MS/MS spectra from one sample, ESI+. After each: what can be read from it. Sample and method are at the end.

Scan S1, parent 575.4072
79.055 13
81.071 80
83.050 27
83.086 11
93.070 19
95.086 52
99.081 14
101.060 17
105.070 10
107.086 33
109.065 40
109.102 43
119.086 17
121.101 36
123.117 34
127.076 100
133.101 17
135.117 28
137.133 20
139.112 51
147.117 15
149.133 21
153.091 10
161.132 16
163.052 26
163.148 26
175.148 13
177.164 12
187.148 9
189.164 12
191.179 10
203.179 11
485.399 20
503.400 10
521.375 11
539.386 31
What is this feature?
Losses from the precursor: 2 H2O to 539.386. By mass alone: 139.112 C9H15O+, 135.117 C10H15+, 127.076 C7H11O2+, 123.117 C9H15+, 109.102 C8H13+, 109.065 C7H9O+, 107.086 C8H11+, 95.086 C7H11+. No formula scored well. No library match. Retention time: 10.5 min.

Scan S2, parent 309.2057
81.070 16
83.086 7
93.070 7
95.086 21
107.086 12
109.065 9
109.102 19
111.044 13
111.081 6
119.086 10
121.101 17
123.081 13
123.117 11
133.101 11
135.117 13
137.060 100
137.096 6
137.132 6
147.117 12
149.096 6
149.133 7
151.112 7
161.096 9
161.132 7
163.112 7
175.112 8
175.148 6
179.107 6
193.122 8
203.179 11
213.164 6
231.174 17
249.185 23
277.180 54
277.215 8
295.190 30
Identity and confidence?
Losses from the precursor: CH4O to 277.180, C2H4O2 to 249.185. C18H29O4+; most likely C18H28O4 as [M+H]+. No structure assigned. (p = 0.79). Retention time: 10.5 min.

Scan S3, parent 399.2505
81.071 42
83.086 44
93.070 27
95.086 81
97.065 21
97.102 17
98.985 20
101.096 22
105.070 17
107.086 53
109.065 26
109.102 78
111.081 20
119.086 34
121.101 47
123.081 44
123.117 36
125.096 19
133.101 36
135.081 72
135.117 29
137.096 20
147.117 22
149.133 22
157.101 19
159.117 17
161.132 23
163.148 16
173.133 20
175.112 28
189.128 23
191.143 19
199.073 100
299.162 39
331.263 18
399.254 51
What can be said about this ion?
Fragments: 135.081 C9H11O+, 109.102 C8H13+, 95.086 C7H11+. Ion formula probably C25H35O4+. (p = 0.79). Retention time: 10.5 min.
Chance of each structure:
manoalide, CC(=CCCC1=CCC(C2=CC(=O)OC2O)OC1O)CCC1=C(C)CCCC1(C)C as [M+H-H2O]+, p=5%
CC(=CC=CC(C)CCCC(C)C=C1OC(=O)C(C)=C1O)CCCc1ccoc1 as [M+H]+, p=3%
variabilin 50eV CID, CC(=CCCc1ccoc1)CCC=C(C)CCCC(C)C=C1OC(=O)C(C)=C1O as [M+H]+, p=3%
not listed, p=89%

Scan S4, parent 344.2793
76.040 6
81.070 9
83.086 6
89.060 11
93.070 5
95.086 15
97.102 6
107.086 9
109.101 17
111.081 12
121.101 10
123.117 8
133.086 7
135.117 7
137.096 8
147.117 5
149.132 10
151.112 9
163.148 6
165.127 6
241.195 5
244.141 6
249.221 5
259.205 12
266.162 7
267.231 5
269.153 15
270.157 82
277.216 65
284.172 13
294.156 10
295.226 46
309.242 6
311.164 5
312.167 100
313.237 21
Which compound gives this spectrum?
Losses from the precursor: CH5N to 313.237. The ion is C19H38NO4+. Retention time: 10.5 min.

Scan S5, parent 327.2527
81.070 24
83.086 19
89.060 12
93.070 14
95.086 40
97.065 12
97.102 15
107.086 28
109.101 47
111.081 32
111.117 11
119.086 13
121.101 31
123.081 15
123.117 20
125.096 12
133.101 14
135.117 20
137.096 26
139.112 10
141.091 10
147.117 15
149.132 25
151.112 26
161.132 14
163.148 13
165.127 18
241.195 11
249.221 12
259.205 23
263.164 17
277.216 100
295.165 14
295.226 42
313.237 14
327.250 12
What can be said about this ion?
C19H35O4+; most likely C19H34O4 as [M+H]+. No structure assigned. (p = 0.88). Retention time: 10.6 min.

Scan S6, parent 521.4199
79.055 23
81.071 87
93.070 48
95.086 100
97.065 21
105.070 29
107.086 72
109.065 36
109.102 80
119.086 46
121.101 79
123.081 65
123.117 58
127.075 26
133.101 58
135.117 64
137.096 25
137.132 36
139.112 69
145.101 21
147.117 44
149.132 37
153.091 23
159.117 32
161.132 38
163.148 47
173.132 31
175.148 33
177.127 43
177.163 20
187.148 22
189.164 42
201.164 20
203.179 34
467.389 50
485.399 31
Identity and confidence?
Losses from the precursor: 2 H2O to 485.399, 3 H2O to 467.389. C32H57O5+; most likely C32H56O5 as [M+H]+. No structure assigned. (p = 0.83). Retention time: 10.6 min.

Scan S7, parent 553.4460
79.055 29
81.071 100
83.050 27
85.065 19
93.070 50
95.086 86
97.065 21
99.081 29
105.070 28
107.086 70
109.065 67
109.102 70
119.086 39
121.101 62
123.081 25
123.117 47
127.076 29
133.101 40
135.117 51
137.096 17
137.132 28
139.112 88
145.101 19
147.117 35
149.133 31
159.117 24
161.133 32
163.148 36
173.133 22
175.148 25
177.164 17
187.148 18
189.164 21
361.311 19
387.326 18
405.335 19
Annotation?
By mass alone: 139.112 C9H15O+, 135.117 C10H15+, 123.117 C9H15+, 109.102 C8H13+, 109.065 C7H9O+, 107.086 C8H11+, 95.086 C7H11+, 93.070 C7H9+. No formula scored well. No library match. Retention time: 10.6 min.

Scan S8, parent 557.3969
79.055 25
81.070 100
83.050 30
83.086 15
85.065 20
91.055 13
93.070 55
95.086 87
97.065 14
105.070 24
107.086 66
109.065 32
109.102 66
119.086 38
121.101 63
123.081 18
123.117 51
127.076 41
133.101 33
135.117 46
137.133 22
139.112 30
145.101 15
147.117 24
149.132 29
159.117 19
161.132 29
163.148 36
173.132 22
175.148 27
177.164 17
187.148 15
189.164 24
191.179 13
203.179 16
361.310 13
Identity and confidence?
By mass alone: 135.117 C10H15+, 127.076 C7H11O2+, 123.117 C9H15+, 119.086 C9H11+, 109.102 C8H13+, 107.086 C8H11+, 95.086 C7H11+, 93.070 C7H9+. No formula scored well. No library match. Retention time: 10.6 min.

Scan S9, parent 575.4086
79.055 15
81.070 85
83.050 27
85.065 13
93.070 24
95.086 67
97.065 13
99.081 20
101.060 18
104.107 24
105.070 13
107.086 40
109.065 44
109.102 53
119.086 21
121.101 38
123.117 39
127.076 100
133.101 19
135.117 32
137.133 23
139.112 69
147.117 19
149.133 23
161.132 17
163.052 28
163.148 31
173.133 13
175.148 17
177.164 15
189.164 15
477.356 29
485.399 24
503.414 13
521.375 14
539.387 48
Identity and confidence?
By mass alone: 139.112 C9H15O+, 127.076 C7H11O2+, 123.117 C9H15+, 109.102 C8H13+, 109.065 C7H9O+, 107.086 C8H11+, 95.086 C7H11+, 81.070 C6H9+. No formula scored well. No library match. Retention time: 10.6 min.

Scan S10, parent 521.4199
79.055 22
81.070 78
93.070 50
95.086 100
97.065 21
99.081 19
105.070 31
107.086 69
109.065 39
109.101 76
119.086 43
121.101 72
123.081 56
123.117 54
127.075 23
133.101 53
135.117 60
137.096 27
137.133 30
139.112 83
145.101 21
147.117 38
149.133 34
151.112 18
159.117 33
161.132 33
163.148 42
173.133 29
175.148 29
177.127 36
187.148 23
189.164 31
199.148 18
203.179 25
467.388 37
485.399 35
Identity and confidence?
Losses from the precursor: 2 H2O to 485.399, 3 H2O to 467.388. C32H57O5+; most likely C32H56O5 as [M+H]+. No structure assigned. (p = 0.83). Retention time: 10.7 min.

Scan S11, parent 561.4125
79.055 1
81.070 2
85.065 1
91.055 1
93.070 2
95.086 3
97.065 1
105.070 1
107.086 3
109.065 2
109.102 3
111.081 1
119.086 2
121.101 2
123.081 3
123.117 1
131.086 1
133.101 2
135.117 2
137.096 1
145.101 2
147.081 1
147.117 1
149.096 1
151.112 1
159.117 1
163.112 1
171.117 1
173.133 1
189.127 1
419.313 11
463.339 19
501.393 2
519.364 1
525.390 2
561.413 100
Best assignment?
Ion formula probably C34H57O6+. This spectrum alone may not be enough to confirm it. Retention time: 10.7 min.

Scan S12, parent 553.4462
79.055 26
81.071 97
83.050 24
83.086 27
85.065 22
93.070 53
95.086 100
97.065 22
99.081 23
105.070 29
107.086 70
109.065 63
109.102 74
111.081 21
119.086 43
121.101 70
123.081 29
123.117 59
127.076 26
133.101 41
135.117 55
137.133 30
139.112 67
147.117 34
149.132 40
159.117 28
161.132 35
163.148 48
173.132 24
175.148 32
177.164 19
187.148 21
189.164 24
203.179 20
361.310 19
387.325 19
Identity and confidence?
By mass alone: 139.112 C9H15O+, 135.117 C10H15+, 123.117 C9H15+, 109.102 C8H13+, 109.065 C7H9O+, 107.086 C8H11+, 95.086 C7H11+, 93.070 C7H9+. No formula scored well. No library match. Retention time: 10.7 min.

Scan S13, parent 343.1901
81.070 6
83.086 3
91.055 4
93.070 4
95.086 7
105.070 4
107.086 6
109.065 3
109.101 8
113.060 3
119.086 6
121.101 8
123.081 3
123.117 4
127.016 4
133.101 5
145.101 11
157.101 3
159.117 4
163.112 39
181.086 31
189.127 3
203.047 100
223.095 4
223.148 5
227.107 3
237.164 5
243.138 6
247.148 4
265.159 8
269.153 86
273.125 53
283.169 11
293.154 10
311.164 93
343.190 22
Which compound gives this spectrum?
Losses from the precursor: CH4O to 311.164, C2H4O2 to 283.169. Ion formula probably C21H27O4+. (p = 0.70). Retention time: 10.7 min.

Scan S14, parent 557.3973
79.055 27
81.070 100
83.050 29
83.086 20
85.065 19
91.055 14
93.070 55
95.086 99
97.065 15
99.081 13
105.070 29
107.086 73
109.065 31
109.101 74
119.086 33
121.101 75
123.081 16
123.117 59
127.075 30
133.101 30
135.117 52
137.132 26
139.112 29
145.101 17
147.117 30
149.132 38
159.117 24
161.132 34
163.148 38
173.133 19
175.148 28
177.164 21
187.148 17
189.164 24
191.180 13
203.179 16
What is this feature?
By mass alone: 163.148 C12H19+, 135.117 C10H15+, 123.117 C9H15+, 109.101 C8H13+, 107.086 C8H11+, 95.086 C7H11+, 93.070 C7H9+, 81.070 C6H9+. Tentative formulas, best first: C38H53O3+ 0.31. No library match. Retention time: 10.7 min.

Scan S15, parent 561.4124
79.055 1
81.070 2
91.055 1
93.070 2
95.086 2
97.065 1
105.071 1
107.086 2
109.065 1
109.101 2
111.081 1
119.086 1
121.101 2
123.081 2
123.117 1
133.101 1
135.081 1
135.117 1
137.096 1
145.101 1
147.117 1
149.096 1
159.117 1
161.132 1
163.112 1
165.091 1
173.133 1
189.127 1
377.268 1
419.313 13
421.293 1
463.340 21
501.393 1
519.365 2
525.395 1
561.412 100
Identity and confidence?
Ion formula probably C32H58NaO6+. (p = 0.53). Retention time: 10.8 min.

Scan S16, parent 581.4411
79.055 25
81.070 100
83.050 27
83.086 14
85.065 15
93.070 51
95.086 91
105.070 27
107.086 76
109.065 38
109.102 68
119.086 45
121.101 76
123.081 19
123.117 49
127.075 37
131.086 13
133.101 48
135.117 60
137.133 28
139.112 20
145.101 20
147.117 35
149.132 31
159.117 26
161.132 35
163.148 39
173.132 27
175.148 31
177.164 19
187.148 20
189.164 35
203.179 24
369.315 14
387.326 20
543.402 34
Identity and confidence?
By mass alone: 163.148 C12H19+, 135.117 C10H15+, 123.117 C9H15+, 119.086 C9H11+, 109.102 C8H13+, 107.086 C8H11+, 95.086 C7H11+, 93.070 C7H9+. No formula scored well. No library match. Retention time: 10.8 min.

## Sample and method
Source given for the study: environmental samples
Acquired on: Q Exactive
Extract: PPL solid-phase extraction
Material: seawater dissolved organic matter
Title: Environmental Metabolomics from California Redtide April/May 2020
Tags: DOM, Environmental Metabolomics, Red Tide, Bloom
